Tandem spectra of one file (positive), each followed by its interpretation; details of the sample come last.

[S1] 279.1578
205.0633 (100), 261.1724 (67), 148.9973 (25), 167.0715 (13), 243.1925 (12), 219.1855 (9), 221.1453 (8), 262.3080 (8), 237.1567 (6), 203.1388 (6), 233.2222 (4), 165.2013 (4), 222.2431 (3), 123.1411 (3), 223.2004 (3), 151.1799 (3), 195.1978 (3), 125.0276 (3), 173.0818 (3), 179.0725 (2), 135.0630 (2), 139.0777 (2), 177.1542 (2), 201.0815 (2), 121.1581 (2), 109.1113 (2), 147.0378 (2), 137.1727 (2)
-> Ion formula C16H23O4+; adduct and structure open. This scan alone may not settle the call. Some main peaks are unassigned, so the spectrum may be mixed. Elutes at 75.6 min.

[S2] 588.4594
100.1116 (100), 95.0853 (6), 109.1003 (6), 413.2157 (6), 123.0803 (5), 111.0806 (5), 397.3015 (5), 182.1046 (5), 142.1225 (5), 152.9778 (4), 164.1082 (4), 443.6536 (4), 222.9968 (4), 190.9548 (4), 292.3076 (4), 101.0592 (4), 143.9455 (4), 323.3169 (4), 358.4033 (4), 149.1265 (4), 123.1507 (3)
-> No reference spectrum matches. No confident formula. Fragments with one fitting formula: 123.0803 C8H11O+, 109.1003 C8H13+, 100.1116 C6H14N+, 95.0853 C7H11+. Elutes at 75.6 min.

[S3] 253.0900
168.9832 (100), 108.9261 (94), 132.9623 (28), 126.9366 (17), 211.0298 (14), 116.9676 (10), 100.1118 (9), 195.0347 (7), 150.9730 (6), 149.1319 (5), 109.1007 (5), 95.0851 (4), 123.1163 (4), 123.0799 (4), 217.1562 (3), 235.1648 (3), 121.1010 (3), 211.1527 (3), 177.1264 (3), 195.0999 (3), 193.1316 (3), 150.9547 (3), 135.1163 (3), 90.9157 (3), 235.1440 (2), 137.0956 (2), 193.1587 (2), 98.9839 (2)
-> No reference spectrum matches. No confident formula. Fragments with one fitting formula: 149.1319 C11H17+. Elutes at 75.9 min.

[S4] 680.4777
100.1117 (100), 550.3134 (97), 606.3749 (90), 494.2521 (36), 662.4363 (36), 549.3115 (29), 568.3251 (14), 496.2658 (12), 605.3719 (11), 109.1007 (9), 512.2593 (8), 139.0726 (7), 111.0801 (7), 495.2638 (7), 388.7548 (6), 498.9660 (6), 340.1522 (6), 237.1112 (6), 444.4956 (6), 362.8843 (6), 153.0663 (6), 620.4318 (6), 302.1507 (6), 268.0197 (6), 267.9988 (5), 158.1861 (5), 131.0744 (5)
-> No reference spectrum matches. No confident formula. Fragments with one fitting formula: 111.0801 C7H11O+, 109.1007 C8H13+, 100.1117 C6H14N+. Elutes at 76.1 min.

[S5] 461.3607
149.0225 (100, C8H5O3+), 100.1115 (15), 387.1695 (7), 461.3665 (4), 255.1184 (3), 249.1844 (2), 92.8717 (2), 169.8978 (2), 135.0756 (2), 321.3711 (2), 382.7414 (2), 219.1803 (2), 110.8969 (2), 138.8499 (2)
-> C29H49O4+; most likely C29H48O4 as [M+H]+. No structure assigned. Likely class: Benzene and substituted derivatives. Confidence 0.92. Elutes at 76.3 min.
Structure candidates for C29H48O4 [M+H]+, most likely first: 1-O-decyl 2-O-undecyl benzene-1,2-dicarboxylate, CCCCCCCCCCCOC(=O)c1ccccc1C(=O)OCCCCCCCCCC: 0.16; 2-henicosoxycarbonylbenzoic acid, CCCCCCCCCCCCCCCCCCCCCOC(=O)c1ccccc1C(=O)O: 0.10; 2-O-heptan-2-yl 1-O-tetradecyl benzene-1,2-dicarboxylate, CCCCCCCCCCCCCCOC(=O)c1ccccc1C(=O)OC(C)CCCCC: 0.03; other: 0.71

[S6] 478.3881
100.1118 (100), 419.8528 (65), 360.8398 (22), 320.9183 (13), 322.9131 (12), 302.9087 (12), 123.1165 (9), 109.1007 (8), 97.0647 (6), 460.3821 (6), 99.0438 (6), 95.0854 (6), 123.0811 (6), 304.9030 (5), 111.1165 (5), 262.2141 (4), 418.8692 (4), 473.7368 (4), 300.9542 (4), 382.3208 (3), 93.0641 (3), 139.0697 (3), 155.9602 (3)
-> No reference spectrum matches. No confident formula. Fragments with one fitting formula: 123.1165 C9H15+, 109.1007 C8H13+, 100.1118 C6H14N+, 99.0438 C5H7O2+, 97.0647 C6H9O+, 95.0854 C7H11+. Elutes at 76.4 min.

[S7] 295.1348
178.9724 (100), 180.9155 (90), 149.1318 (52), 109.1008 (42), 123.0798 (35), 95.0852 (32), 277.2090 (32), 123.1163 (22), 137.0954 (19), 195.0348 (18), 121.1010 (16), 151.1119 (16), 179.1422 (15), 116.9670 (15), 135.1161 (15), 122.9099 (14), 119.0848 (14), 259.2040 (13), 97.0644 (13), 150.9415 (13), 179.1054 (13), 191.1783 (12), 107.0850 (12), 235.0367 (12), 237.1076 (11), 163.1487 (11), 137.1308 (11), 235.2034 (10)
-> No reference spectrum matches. No confident formula. Fragments with one fitting formula: 151.1119 C10H15O+, 149.1318 C11H17+, 135.1161 C10H15+, 123.1163 C9H15+, 121.1010 C9H13+, 119.0848 C9H11+, 109.1008 C8H13+, 107.0850 C8H11+, 97.0644 C6H9O+, 95.0852 C7H11+. Elutes at 76.5 min.

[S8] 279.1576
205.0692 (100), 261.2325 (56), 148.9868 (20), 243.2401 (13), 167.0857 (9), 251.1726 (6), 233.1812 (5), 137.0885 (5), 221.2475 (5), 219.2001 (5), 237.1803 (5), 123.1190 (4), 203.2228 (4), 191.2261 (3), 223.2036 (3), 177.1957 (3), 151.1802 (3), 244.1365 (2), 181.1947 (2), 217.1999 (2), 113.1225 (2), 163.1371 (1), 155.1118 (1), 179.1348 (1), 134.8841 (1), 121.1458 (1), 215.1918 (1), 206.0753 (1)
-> Ion formula C16H23O4+; adduct and structure open. This scan alone may not settle the call. Some main peaks are unassigned, so the spectrum may be mixed. Elutes at 76.6 min.

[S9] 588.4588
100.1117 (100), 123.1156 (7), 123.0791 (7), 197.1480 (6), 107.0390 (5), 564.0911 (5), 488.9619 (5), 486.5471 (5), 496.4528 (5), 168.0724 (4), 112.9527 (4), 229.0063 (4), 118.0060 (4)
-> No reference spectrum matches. No confident formula. Fragments with one fitting formula: 123.1156 C9H15+, 100.1117 C6H14N+. Elutes at 76.8 min.

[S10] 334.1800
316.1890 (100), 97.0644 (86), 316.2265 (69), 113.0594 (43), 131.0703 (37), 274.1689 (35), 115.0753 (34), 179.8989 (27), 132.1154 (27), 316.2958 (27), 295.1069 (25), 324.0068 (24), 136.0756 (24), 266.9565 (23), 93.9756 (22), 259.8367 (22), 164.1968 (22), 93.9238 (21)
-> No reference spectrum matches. No confident formula. Fragments with one fitting formula: 136.0756 C8H10NO+, 131.0703 C6H11O3+, 115.0753 C6H11O2+, 113.0594 C6H9O2+, 97.0644 C6H9O+. Commonly read as 136.0756 (tyrosine immonium), though other structures fit. Elutes at 76.8 min.

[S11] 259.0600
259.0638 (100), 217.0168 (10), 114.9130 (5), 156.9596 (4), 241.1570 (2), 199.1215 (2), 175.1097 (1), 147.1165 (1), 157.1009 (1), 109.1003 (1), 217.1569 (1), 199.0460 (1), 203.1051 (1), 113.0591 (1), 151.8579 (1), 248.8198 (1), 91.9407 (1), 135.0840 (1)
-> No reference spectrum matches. No confident formula. Elutes at 76.9 min.

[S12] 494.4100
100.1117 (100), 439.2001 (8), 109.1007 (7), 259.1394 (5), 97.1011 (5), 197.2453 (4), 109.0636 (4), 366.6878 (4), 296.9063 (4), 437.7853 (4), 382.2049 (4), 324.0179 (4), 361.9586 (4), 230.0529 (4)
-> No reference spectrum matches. Tentative formulas, best first: C30H57NO2P+ (44% of fragment height). Fragments with one fitting formula: 109.1007 C8H13+, 100.1117 C6H14N+. Elutes at 76.9 min.

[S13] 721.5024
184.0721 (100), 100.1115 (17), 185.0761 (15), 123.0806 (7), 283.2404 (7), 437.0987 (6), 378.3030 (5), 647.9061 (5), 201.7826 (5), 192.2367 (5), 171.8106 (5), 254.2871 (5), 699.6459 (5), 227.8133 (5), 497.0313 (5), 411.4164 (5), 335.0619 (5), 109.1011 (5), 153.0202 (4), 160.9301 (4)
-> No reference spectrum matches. No confident formula. Fragments with one fitting formula: 123.0806 C8H11O+, 100.1115 C6H14N+. Elutes at 77.0 min.

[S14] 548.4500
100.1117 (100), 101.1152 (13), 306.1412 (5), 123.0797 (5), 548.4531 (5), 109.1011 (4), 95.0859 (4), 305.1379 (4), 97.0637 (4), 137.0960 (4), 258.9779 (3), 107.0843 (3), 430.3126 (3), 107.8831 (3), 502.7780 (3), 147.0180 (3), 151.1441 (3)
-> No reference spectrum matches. Tentative formulas, best first: C30H62NO7+ (55% of fragment height). Under C30H62NO7+: peaks explained: 123.0797 C8H11O+, 109.1011 C8H13+, 95.0859 C7H11+. Elutes at 77.2 min.

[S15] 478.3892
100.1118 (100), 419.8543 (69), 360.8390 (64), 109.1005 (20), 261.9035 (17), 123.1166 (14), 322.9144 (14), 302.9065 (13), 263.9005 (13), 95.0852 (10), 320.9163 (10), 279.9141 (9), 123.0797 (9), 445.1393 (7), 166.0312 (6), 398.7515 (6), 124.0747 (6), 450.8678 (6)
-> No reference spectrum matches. No confident formula. Fragments with one fitting formula: 123.1166 C9H15+, 109.1005 C8H13+, 100.1118 C6H14N+, 95.0852 C7H11+. Elutes at 77.5 min.

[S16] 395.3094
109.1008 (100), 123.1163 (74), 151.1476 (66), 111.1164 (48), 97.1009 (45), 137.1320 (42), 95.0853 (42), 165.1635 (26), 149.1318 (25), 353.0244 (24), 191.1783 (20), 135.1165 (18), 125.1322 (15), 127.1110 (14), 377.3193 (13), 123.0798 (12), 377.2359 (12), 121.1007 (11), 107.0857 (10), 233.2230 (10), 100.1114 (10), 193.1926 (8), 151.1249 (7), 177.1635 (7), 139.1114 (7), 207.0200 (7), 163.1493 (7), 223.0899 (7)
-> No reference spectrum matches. Tentative formulas, best first: C19H43N2O6+ (86% of fragment height). Fragments with one fitting formula: 165.1635 C12H21+, 151.1476 C11H19+, 149.1318 C11H17+, 139.1114 C9H15O+, 137.1320 C10H17+, 135.1165 C10H15+, 125.1322 C9H17+, 123.1163 C9H15+, 121.1007 C9H13+, 111.1164 C8H15+, 109.1008 C8H13+, 107.0857 C8H11+, 100.1114 C6H14N+, 97.1009 C7H13+, 95.0853 C7H11+. Elutes at 77.5 min.

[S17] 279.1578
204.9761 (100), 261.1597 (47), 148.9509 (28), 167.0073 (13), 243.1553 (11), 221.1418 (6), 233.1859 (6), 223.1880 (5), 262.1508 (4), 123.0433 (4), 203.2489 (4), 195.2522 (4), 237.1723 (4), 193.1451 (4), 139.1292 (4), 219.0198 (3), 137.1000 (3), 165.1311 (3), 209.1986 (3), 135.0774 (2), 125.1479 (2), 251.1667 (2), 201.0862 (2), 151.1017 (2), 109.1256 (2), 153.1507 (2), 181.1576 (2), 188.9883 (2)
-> Tentative composition C16H23O4+. This scan alone may not settle the call. Some main peaks are unassigned, so the spectrum may be mixed. Elutes at 77.6 min.

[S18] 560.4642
100.1117 (100, C6H14N+), 309.1028 (4), 269.2943 (4), 234.8513 (4), 234.0760 (3), 338.2184 (3), 481.2498 (3)
-> Tentative composition C35H62NO4+. Confidence 0.86. Elutes at 77.7 min.

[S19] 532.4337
100.1117 (100, C6H14N+), 472.8723 (11), 133.0855 (9), 277.2149 (8, C18H29O2+), 297.0572 (6), 413.8585 (4), 490.8834 (4), 165.0899 (4), 286.9121 (4), 237.0331 (3), 103.0745 (3), 121.0638 (3), 320.9189 (3), 473.8761 (3), 113.0595 (2), 485.9078 (2), 510.7616 (2), 523.7383 (2), 153.1069 (2), 299.8203 (2), 180.8745 (2), 343.0918 (2), 481.3517 (2), 106.0346 (2), 427.9651 (2), 269.1851 (2)
-> Tentative composition C33H58NO4+. This scan alone may not settle the call. Confidence 0.74. Elutes at 77.7 min.

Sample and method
Sample origin: Mus musculus
Acquired on: LTQ Orbitrap Velos
Sample metadata: method: lipidomics LC-MS/MS positive mode, LTQ Orbitrap Velos; material: lung; time: 1 days
Data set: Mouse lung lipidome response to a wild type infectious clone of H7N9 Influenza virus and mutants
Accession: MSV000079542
